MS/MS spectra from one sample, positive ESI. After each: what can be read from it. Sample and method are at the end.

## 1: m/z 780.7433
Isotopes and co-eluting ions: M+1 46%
57.0707|100 C4H9+,
71.0863|66 C5H11+,
85.1017|69 C6H13+,
95.0865|67 C7H11+,
101.0555|54,
170.1596|54,
311.1875|48,
708.7410|71
Best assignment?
Ion formula probably C49H98NO5+. Retention time: 11.9 min. Collision energy 30.

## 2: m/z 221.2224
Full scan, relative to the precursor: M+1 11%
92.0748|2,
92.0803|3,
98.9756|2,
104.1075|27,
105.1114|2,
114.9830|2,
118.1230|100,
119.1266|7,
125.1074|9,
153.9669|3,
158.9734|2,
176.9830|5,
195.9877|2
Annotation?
By mass alone: 118.1230 C6H16NO+, 104.1075 C5H14NO+. Commonly read as 104.1075 (choline), though other structures fit. No formula scored well. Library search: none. Retention time: 12.1 min. Collision energy 30.

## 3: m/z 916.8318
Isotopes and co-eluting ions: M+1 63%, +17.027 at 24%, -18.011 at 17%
67.0551|83 C5H7+,
93.0698|99 C7H9+,
95.0862|100 C7H11+,
117.9321|86,
175.8585|82,
908.7709|89
Which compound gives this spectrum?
Ion formula probably C58H110NO6+. Retention time: 12.0 min. Collision energy 30.

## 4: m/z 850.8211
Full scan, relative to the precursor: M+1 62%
71.0863|100 C5H11+,
72.9917|30 C2HO3+,
83.0864|33 C6H11+,
85.1018|97 C6H13+,
95.0858|59 C7H11+,
129.0490|35,
304.7184|40
Which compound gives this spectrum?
Likely formula C54H104O5 ([M+NH4]+, ion C54H108NO5+). A better scan would help confirm this. (p = 0.83). Retention time: 12.2 min. Collision energy 30.

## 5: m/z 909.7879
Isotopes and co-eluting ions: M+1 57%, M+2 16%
67.0550|39 C5H7+,
69.0707|45 C5H9+,
71.0864|73 C5H11+,
81.0708|68 C6H9+,
83.0862|48 C6H11+,
85.1017|56 C6H13+,
95.0861|100 C7H11+,
97.1019|62 C7H13+,
109.1016|38 C8H13+,
123.1168|29 C9H15+,
605.5482|31,
606.5482|44,
607.5571|59,
909.7896|62 C57H106NaO6+ (precursor)
Identity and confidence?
Ion formula probably C57H106NaO6+. This spectrum alone may not be enough to confirm it. (p = 0.68). Retention time: 12.0 min. Collision energy 30.

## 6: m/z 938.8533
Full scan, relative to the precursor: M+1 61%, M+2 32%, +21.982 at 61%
71.0863|100 C5H11+,
83.0866|36 C6H11+,
85.1021|87 C6H13+,
905.2549|48
Annotation?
Ion formula probably C61H112NO5+. Another ion of the same compound would help confirm this. (p = 0.61). Retention time: 12.1 min. Collision energy 30.

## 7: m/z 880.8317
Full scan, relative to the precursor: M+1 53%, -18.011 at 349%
69.0704|17 C5H9+,
71.0864|74 C5H11+,
81.0706|40 C6H9+,
83.0863|36 C6H11+,
85.1018|49 C6H13+,
95.0860|63 C7H11+,
97.1015|40 C7H13+,
109.1015|31 C8H13+,
175.8892|15,
483.4299|15,
579.5320|100,
580.5380|52,
607.5657|59,
721.2174|19
Which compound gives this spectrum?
Composition C55H110NO6+; not identified further. (p = 1.00). Retention time: 12.1 min. Collision energy 30.

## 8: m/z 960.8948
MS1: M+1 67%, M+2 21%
67.0551|50 C5H7+,
69.0707|54 C5H9+,
71.0863|49 C5H11+,
81.0705|61 C6H9+,
83.0862|86 C6H11+,
95.0860|95 C7H11+,
97.1018|59 C7H13+,
109.1015|50 C8H13+,
123.1173|44 C9H15+,
164.0968|30,
605.5575|31,
661.6123|100,
663.6104|39,
688.6419|30
What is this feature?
Composition C61H118NO6+; not identified further. Class: Glycerolipids. (p = 1.00). Retention time: 12.2 min. Collision energy 30.

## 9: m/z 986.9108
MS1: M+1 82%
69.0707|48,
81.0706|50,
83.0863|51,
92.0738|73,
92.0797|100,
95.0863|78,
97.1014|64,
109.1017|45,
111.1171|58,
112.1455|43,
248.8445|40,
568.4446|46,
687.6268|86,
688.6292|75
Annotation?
Ion formula probably C63H120NO6+. Retention time: 12.2 min. Collision energy 30.

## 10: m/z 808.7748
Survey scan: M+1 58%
57.0342|31 C3H5O+,
57.0709|100 C4H9+,
71.0864|97 C5H11+,
81.0706|29 C6H9+,
83.0862|23 C6H11+,
85.1019|96 C6H13+,
89.0601|21,
92.0756|35,
95.0860|45 C7H11+,
97.1014|19 C7H13+,
109.1015|26 C8H13+,
537.4847|27,
541.6013|19,
597.9038|26
Identity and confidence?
Likely formula C51H98O5 ([M+NH4]+, ion C51H102NO5+). (p = 0.89). Retention time: 12.0 min. Collision energy 30.

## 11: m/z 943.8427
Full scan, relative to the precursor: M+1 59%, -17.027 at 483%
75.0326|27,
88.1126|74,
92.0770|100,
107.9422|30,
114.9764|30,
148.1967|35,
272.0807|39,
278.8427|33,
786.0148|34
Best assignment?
Ion formula probably C59H111N2O6+. Another ion of the same compound would help confirm this. Much of the strong signal is not assigned to this ion. Retention time: 11.9 min. Collision energy 30.

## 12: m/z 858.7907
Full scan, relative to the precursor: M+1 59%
69.0706|55 C5H9+,
71.0863|74 C5H11+,
81.0707|60 C6H9+,
92.0756|62,
95.0861|76 C7H11+,
97.1019|100 C7H13+,
157.8853|44,
266.3231|43,
419.2079|55
Annotation?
Likely formula C55H100O5 ([M+NH4]+, ion C55H104NO5+). A better scan would help confirm this. (p = 0.71). Retention time: 12.0 min. Collision energy 30.

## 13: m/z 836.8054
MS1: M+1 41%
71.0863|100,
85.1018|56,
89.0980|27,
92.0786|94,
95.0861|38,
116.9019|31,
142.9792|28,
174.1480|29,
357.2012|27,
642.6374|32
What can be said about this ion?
Composition C53H106NO5+; not identified further. A better scan would help confirm this. Retention time: 12.2 min. Collision energy 30.

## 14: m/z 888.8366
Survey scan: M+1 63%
69.0707|87 C5H9+,
71.0864|45 C5H11+,
78.9353|29,
81.0706|71 C6H9+,
83.0861|100 C6H11+,
85.1019|60 C6H13+,
92.0749|34,
92.0800|32,
95.0859|46 C7H11+,
97.1016|90 C7H13+,
109.1014|51 C8H13+,
191.9926|31,
208.0698|27,
749.1614|29
Identity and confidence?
Ion formula probably C57H110NO5+. Retention time: 12.1 min. Collision energy 30.

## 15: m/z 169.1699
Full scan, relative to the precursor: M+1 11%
55.0552|3 C4H7+,
70.0660|3 C4H8N+ loss of C6H13N,
71.0863|18 C5H11+ loss of C5H10N2,
72.0816|18 C4H10N+ loss of C6H11N,
83.0862|8 C6H11+ loss of C4H10N2,
84.0814|8 C5H10N+ loss of C5H11N,
86.0971|22 C5H12N+ loss of C5H9N,
100.1126|17 C6H14N+ loss of C4H7N,
110.0969|12 C7H12N+ loss of C3H9N,
111.0920|4 C6H11N2+ loss of C4H10,
123.1171|23 C9H15+ loss of CH6N2,
141.1274|26,
142.1310|3,
169.1699|100 C10H21N2+ (precursor)
What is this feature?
Ion formula probably C10H21N2+. (p = 0.56). Retention time: 12.3 min. Collision energy 30.

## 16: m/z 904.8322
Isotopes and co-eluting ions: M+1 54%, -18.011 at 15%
67.0551|24 C5H7+,
69.0707|36 C5H9+,
71.0864|29 C5H11+,
81.0706|47 C6H9+,
83.0861|31 C6H11+,
95.0860|58 C7H11+,
97.1017|54 C7H13+,
109.1014|31 C8H13+,
121.1016|24 C9H13+,
265.2523|24,
603.5333|57,
604.5358|27,
605.5501|100,
606.5580|37
What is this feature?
Composition C57H110NO6+; not identified further. (p = 0.98). Retention time: 12.1 min. Collision energy 30.

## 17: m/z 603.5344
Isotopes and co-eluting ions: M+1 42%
57.0706|59 C4H9+,
65.0388|37 C5H5+,
66.0548|35,
69.0708|61 C5H9+,
92.0769|62,
95.0860|100 C7H11+,
364.9453|47
Which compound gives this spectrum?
Likely formula C39H72O5 ([M+H-H2O]+, ion C39H71O4+). (p = 0.75). Retention time: 11.9 min. Collision energy 30.

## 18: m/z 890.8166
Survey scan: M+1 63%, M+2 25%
67.0551|29 C5H7+,
69.0706|29 C5H9+,
71.0863|25 C5H11+,
81.0706|53 C6H9+,
83.0862|46 C6H11+,
95.0861|57 C7H11+,
97.1018|41 C7H13+,
109.1015|34 C8H13+,
135.1171|22 C10H15+,
339.0930|22,
591.5342|100,
592.5385|42,
593.5417|21,
603.5337|38
What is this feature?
Composition C56H108NO6+; not identified further. (p = 1.00). Retention time: 11.9 min. Collision energy 30.

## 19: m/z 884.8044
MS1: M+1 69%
69.0707|30 C5H9+,
71.0862|100 C5H11+,
81.0704|41 C6H9+,
83.0858|28 C6H11+,
85.1018|60 C6H13+,
95.0862|44 C7H11+,
223.2155|31,
275.8014|33,
405.8992|38
Best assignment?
Ion formula probably C57H106NO5+. Retention time: 11.9 min. Collision energy 30.

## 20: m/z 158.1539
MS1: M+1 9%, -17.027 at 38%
57.0708|4 C4H9+,
58.0661|34 C3H8N+,
70.0660|14 C4H8N+ loss of C5H12O,
71.0863|38 C5H11+ loss of C4H9NO,
72.0816|15 C4H10N+ loss of C5H10O,
72.0896|5,
86.0971|13 C5H12N+ loss of C4H8O,
96.0813|31 C6H10N+ loss of C3H10O,
98.0969|4 C6H12N+ loss of C3H8O,
100.1125|5 C6H14N+ loss of C3H6O,
138.1277|5,
155.1543|100,
156.1383|12,
156.1577|28
Identity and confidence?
Likely formula C9H19NO ([M+H]+, ion C9H20NO+). (p = 0.76). Retention time: 12.0 min. Collision energy 30.

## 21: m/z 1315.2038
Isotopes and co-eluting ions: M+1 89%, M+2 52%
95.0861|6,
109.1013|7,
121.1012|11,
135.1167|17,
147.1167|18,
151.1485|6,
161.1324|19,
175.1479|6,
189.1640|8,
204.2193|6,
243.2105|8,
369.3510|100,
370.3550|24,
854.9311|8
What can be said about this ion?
Composition C90H156NO4+; not identified further. Another ion of the same compound would help confirm this. Retention time: 12.3 min. Collision energy 30.

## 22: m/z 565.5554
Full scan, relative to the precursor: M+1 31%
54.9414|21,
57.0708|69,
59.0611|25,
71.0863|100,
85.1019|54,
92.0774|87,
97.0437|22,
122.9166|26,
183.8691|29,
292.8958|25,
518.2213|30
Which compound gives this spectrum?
Ion formula probably C37H73O3+. A better scan would help confirm this. Much of the strong signal is not assigned to this ion. Retention time: 12.3 min. Collision energy 30.

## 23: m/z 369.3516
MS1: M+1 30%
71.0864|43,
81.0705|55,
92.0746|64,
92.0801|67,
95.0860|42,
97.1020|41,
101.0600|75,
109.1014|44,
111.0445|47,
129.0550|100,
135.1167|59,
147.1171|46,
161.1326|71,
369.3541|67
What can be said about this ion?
Composition C27H45+; not identified further. A better scan would help confirm this. Retention time: 12.0 min. Collision energy 30.

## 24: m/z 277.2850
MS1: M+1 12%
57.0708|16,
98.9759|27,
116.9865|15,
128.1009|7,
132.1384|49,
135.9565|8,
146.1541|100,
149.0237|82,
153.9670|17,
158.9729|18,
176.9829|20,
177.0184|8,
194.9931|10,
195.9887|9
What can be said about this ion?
By mass alone: 146.1541 C8H20NO+, 132.1384 C7H18NO+. No formula scored well. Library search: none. Retention time: 12.2 min. Collision energy 30.

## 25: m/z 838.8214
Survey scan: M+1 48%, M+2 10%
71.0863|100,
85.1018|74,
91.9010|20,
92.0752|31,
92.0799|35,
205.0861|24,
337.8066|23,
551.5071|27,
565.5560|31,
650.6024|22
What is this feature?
By mass alone: 85.1018 C6H13+, 71.0863 C5H11+. No formula scored well. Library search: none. Retention time: 12.3 min. Collision energy 30.

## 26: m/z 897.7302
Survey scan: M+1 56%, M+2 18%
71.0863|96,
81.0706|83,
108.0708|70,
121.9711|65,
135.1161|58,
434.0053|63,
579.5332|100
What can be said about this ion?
Composition C55H102KO6+; not identified further. Another ion of the same compound would help confirm this. Retention time: 11.9 min. Collision energy 30.

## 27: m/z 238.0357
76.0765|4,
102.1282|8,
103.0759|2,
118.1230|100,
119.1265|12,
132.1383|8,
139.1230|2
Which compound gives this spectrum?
No formula scored well. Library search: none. The spectrum may be mixed. Retention time: 12.2 min. Collision energy 30.

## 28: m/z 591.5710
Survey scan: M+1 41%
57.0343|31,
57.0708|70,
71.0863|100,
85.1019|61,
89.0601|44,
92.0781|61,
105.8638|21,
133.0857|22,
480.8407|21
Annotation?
By mass alone: 89.0601 C4H9O2+, 85.1019 C6H13+, 71.0863 C5H11+. Commonly read as 89.0601 (polyethylene glycol unit), though other structures fit. No formula scored well. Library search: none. Retention time: 12.3 min. Collision energy 30.

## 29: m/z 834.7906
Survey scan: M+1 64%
69.0707|37 C5H9+,
71.0863|100 C5H11+,
81.0708|40 C6H9+,
83.0864|37 C6H11+,
85.1020|60 C6H13+,
92.0749|25,
92.0801|35,
95.0862|24 C7H11+,
97.1017|55 C7H13+,
111.1169|27 C8H15+,
305.1020|19,
437.8405|20,
549.4954|18,
667.3504|20
Which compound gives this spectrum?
Ion formula probably C53H104NO5+. Retention time: 12.0 min. Collision energy 30.

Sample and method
Organism or sample type: Homo sapiens
MS platform: Thermo Q Exactive Orbitrap
Material: cultured cells
Strain: K562
Genotype: IFITM3 overexpression
Run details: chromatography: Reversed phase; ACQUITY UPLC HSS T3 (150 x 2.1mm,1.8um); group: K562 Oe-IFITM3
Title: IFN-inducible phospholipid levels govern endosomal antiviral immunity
